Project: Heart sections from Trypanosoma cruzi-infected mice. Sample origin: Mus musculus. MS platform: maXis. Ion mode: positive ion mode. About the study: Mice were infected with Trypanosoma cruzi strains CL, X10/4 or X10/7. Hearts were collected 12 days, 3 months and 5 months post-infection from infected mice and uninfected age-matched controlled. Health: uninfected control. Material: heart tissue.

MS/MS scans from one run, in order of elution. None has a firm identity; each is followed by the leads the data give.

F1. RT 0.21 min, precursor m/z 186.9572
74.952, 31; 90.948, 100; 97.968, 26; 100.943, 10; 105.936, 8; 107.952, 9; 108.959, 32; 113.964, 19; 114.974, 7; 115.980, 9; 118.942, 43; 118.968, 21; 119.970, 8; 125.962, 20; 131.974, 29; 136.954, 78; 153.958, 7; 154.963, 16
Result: Reads as inorganic or metal-containing ion.

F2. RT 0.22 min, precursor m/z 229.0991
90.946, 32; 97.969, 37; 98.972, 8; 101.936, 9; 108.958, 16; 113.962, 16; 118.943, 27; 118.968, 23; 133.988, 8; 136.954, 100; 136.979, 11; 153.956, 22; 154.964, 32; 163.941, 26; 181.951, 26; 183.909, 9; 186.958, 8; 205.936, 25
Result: Reads as inorganic or metal-containing ion. This scan alone may not settle the call.

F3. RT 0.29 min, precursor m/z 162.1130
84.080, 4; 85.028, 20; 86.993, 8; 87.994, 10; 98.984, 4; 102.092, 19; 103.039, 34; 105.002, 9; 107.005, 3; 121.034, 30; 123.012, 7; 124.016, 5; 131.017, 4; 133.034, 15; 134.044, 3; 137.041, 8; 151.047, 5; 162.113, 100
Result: The ion is C7H16NO3+.

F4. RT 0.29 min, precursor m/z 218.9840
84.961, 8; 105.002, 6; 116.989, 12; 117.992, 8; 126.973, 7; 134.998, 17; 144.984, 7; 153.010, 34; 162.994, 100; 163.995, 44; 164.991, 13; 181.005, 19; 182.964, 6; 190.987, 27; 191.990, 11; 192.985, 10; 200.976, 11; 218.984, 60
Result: Best ion formula, uncertain: C11H4ClO3+.
Fragment ions: m/z 218.984 C11H4ClO3+ precursor; m/z 162.994 C9H4ClO+ loss of C2O2; m/z 134.998 C8H4Cl+ loss of C3O3

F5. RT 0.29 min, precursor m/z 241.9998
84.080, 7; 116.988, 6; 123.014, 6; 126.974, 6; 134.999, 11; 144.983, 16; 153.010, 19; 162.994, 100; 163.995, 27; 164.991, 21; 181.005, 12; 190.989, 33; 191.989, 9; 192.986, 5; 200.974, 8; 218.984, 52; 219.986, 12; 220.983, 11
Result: Reads as inorganic or metal-containing ion. This scan alone may not settle the call.

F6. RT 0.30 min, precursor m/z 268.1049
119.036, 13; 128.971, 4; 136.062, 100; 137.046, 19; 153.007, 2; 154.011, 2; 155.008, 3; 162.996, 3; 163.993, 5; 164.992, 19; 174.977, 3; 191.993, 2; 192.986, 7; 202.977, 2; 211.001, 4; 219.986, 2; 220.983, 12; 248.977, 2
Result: Likely Adenosine, Nc1ncnc2c1ncn2C1OC(CO)C(O)C1O (C10H13N5O4, [M+H]+). Likely class: Purine nucleosides.
Structure candidates for C10H13N5O4 [M+H]+, most likely first: Adenosine, Nc1ncnc2c1ncn2C1OC(CO)C(O)C1O: 79%; other: 21%
Fragment ions: m/z 137.046 C5H5N4O+; m/z 136.062 C5H6N5+ protonated adenine

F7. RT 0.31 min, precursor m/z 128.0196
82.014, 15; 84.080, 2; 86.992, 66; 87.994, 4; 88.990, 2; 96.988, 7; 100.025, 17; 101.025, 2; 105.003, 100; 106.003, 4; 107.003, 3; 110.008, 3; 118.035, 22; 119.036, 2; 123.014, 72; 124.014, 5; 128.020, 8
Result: Likely magnesium adduct ion: MgC3H6NO3+. This scan alone may not settle the call.

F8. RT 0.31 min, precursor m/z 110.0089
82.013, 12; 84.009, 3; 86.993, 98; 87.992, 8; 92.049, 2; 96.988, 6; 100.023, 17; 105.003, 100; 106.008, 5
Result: Likely magnesium adduct ion: MgC3H4NO2+. This scan alone may not settle the call.

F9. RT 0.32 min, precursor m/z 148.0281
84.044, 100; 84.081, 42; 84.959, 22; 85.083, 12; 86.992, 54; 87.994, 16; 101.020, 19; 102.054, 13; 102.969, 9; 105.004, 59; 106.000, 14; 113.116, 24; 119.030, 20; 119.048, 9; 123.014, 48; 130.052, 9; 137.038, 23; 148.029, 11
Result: Small ions: 102.054 C4H8NO2+. No confident formula. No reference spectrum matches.

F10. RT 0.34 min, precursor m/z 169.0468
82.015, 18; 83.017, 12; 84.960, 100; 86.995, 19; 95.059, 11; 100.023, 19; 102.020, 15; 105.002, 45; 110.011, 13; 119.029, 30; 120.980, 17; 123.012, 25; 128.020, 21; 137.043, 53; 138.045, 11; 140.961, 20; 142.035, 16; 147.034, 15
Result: Neutral losses: HCN to 142.035. No confident formula. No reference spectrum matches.

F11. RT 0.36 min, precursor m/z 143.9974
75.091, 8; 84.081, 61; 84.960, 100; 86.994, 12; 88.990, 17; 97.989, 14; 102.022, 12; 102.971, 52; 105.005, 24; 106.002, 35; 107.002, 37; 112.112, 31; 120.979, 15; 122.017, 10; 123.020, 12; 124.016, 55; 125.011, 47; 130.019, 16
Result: Reads as inorganic or metal-containing ion. This scan alone may not settle the call.

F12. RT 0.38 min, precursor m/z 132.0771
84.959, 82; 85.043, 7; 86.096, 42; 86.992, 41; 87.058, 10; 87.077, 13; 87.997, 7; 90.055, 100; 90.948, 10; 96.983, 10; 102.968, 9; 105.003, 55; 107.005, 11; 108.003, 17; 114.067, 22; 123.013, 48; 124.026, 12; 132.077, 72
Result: The ion is C4H10N3O2+. This scan alone may not settle the call. Much of the strong signal is not assigned to this ion.

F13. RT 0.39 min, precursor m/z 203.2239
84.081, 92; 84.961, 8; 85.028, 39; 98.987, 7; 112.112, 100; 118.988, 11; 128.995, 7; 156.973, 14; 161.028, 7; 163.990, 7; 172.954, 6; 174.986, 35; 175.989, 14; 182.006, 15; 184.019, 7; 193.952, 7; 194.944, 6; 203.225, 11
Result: Best ion formula, uncertain: C10H27N4+. Much of the strong signal is not assigned to this ion.

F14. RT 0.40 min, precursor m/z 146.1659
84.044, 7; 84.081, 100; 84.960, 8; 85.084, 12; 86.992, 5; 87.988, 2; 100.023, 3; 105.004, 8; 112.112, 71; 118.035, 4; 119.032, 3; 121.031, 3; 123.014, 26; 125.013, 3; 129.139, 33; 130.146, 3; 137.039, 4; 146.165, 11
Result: The ion is C7H20N3+. This scan alone may not settle the call. Much of the strong signal is not assigned to this ion.

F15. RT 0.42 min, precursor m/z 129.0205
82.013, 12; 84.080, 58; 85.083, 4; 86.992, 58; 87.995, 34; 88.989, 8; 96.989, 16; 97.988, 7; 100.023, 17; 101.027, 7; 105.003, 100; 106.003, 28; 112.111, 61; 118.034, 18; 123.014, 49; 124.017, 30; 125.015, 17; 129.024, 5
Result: No confident formula. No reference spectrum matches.

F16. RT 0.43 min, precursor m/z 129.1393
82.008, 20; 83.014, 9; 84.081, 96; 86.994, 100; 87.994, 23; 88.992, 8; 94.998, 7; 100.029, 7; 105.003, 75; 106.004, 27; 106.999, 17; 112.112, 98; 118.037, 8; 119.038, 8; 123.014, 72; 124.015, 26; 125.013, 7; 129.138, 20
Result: Best ion formula, uncertain: C7H17N2+. Much of the strong signal is not assigned to this ion.

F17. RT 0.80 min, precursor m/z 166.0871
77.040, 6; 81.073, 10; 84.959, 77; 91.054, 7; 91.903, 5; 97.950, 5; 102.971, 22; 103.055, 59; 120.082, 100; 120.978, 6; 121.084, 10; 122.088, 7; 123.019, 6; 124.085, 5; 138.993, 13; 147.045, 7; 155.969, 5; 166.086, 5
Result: Likely Phenylalanine, NC(Cc1ccccc1)C(=O)O (C9H11NO2, [M+H]+). This scan alone may not settle the call.
Structure candidates for C9H11NO2 [M+H]+, most likely first: Phenylalanine, NC(Cc1ccccc1)C(=O)O: 79%; other: 21%
Fragment ions: m/z 166.086 C9H12NO2+ precursor; m/z 120.082 C8H10N+ phenylalanine immonium; m/z 103.055 C8H7+ loss of CH5NO2; m/z 91.054 C7H7+ benzyl/tropylium; m/z 77.040 C6H5+ phenyl

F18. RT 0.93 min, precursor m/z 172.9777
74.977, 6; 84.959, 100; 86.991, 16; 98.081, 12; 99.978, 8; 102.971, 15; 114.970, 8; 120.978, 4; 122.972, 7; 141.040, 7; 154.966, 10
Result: Reads as inorganic or metal-containing ion.

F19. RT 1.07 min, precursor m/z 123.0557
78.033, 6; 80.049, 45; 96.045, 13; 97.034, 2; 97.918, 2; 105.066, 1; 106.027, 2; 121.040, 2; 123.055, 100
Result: Likely Nicotinamide, NC(=O)c1cccnc1 (C6H6N2O, [M+H]+). Likely class: Pyridines and derivatives.
Structure candidates for C6H6N2O [M+H]+, most likely first: Nicotinamide, NC(=O)c1cccnc1: 89%; other: 11%
Fragment ions: m/z 123.055 C6H7N2O+ precursor; m/z 106.027 C6H4NO+ loss of NH3; m/z 96.045 C5H6NO+ loss of HCN; m/z 80.049 C5H6N+ loss of HNCO; m/z 78.033 C5H4N+ loss of CH3NO

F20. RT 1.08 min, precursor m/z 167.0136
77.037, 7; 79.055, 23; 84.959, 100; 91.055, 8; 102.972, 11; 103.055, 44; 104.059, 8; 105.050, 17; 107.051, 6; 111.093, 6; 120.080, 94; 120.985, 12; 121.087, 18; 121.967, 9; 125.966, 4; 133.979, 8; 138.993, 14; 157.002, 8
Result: Likely calcium adduct ion: CaC5H7N2O2+. This scan alone may not settle the call.

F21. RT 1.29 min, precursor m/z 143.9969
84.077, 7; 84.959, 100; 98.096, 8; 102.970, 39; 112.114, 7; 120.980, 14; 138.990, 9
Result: Reads as inorganic or metal-containing ion.

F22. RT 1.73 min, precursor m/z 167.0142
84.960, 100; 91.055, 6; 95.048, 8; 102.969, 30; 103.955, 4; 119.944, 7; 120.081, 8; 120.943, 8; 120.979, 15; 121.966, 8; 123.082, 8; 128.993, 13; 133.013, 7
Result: Reads as inorganic or metal-containing ion.

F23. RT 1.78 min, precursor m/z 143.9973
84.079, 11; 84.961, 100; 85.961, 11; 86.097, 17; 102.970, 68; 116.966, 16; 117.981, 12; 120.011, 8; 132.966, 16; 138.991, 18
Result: Reads as inorganic or metal-containing ion.

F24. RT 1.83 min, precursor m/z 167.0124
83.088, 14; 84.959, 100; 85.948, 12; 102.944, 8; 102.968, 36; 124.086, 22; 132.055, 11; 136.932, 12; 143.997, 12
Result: Reads as inorganic or metal-containing ion.

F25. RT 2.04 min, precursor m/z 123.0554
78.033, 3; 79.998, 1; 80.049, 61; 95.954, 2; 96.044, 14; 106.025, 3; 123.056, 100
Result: Likely Nicotinamide, NC(=O)c1cccnc1 (C6H6N2O, [M+H]+).
Structure candidates for C6H6N2O [M+H]+, most likely first: Nicotinamide, NC(=O)c1cccnc1: 89%; other: 11%
Fragment ions: m/z 123.056 C6H7N2O+ precursor; m/z 96.044 C5H6NO+ loss of HCN; m/z 80.049 C5H6N+ loss of HNCO; m/z 78.033 C5H4N+ loss of CH3NO
